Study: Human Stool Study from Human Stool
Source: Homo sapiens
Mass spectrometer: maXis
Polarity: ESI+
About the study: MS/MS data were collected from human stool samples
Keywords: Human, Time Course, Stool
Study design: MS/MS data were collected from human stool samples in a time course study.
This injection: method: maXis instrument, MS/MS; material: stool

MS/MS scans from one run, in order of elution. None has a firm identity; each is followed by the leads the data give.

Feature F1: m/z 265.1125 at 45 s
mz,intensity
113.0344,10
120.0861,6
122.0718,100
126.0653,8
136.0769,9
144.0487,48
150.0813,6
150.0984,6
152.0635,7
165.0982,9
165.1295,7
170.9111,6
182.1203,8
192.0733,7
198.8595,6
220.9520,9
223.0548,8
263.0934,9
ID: Best ion formula, uncertain: C12H17N4OS+. Likely class: Diazines.
Annotated peaks: m/z 122.0718 C6H8N3+ (loss of C6H9NOS); m/z 126.0653 C5H8N3O+ (loss of C7H9NS); m/z 136.0769 C8H10NO+ (loss of C4H7N3S); m/z 144.0487 C6H10NOS+ (loss of C6H7N3)

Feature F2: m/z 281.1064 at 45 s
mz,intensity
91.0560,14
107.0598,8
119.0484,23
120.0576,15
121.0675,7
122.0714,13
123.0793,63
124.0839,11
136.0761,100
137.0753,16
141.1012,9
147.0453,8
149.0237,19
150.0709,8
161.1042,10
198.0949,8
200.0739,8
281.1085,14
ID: Candidate ion formulas, none certain: C12H17N4O2S+ (score 0.19, explains 86%). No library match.

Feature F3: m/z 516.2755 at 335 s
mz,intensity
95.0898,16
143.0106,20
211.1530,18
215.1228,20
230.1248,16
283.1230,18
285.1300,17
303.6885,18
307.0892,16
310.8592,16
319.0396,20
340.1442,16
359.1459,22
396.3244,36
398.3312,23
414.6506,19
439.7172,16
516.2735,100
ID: Likely formula C27H43NO5S ([M+Na]+, ion C27H43NNaO5S+). Another ion of the same compound would help confirm this.
Annotated peaks: m/z 143.0106 C7H4NaO2+; m/z 211.1530 C13H23S+; m/z 215.1228 C9H20NaO4+; m/z 396.3244 C25H43NNaO+ (loss of C2O4S); m/z 516.2735 C27H43NNaO5S+ (precursor)

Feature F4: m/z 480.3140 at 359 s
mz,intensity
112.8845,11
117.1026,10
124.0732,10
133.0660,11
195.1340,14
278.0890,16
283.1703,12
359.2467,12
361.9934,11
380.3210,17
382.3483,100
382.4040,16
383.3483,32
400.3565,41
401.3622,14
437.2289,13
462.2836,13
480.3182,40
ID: Best ion formula, uncertain: C27H46NO4S+.
Annotated peaks: m/z 133.0660 C9H9O+; m/z 283.1703 C16H27O2S+ (loss of C11H19NO2); m/z 382.3483 C27H44N+ (loss of H2O4S); m/z 400.3565 C27H46NO+ (loss of SO3); m/z 480.3182 C27H46NO4S+ (precursor)

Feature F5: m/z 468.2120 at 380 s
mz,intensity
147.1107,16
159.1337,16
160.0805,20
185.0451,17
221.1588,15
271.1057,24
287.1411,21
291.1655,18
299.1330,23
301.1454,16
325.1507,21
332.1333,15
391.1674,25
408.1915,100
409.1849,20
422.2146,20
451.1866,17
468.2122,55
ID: Precursor loses NH3 to 451.1866, C2H4O2 to 408.1915. Formula: undetermined. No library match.

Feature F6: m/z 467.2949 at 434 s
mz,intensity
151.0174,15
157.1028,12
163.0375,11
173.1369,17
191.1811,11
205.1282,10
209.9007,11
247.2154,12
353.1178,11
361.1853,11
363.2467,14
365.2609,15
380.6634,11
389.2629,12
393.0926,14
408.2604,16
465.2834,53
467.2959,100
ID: Formula: undetermined. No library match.

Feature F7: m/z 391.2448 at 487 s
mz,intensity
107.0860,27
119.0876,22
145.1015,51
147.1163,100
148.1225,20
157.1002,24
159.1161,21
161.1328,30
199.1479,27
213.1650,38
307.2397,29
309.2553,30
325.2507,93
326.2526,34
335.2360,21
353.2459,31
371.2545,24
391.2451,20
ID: By mass alone: 107.0860 C8H11+. Formula: undetermined. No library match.

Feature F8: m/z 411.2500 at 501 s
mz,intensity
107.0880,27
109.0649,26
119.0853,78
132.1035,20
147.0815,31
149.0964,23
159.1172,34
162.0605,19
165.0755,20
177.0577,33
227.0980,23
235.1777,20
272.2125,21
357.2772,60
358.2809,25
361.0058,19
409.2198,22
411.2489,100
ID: Ion formula C24H36NaO4+; adduct and structure open. Another ion of the same compound would help confirm this. Some main peaks are unassigned, so the spectrum may be mixed.

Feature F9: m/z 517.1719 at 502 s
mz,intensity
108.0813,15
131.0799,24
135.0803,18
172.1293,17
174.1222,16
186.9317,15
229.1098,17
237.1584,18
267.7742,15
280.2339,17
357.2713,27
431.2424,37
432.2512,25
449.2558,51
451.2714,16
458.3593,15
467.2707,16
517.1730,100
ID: By mass alone: 131.0799 C5H11N2O2+, 108.0813 C7H10N+. Formula: undetermined. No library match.

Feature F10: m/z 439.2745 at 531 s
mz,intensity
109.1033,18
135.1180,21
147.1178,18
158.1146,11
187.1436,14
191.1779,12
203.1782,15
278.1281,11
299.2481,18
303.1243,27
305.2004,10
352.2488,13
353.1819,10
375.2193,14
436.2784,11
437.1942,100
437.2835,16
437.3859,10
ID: Best ion formula, uncertain: C21H40N2NaO6+. Another ion of the same compound would help confirm this. Some main peaks are unassigned, so the spectrum may be mixed.

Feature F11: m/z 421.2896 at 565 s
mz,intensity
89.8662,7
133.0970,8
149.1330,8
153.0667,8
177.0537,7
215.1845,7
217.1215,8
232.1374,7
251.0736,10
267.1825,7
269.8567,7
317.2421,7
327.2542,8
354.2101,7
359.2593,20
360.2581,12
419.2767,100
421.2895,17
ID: By mass alone: 149.1330 C11H17+. Formula: undetermined. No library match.

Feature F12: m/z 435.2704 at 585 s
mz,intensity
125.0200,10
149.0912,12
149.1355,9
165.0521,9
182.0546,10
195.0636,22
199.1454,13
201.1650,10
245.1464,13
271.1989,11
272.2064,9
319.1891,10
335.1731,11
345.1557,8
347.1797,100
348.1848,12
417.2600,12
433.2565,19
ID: Precursor loses H2O to 417.2600. Candidate ion formulas, none certain: C20H39N2O8+ (score 0.36, explains 88%). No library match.

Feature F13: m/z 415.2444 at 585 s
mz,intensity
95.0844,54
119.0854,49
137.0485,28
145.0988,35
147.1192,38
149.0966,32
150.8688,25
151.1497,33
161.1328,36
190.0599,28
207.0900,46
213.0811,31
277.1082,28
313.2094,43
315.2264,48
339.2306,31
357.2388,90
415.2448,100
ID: By mass alone: 151.1497 C11H19+. Formula: undetermined. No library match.

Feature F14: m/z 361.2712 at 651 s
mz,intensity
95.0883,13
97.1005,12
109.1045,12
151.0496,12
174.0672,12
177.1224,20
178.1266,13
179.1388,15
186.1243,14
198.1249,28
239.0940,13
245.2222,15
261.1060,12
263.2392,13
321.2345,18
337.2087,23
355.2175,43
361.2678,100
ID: By mass alone: 97.1005 C7H13+. Formula: undetermined. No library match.

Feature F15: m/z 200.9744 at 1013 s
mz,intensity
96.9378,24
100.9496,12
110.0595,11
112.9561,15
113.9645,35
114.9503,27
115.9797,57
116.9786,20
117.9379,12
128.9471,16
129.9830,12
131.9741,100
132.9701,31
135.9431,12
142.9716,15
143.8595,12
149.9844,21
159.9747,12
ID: Candidate ion formulas, none certain: C4H6KN2O3S+ (score 0.19, explains 60%). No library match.
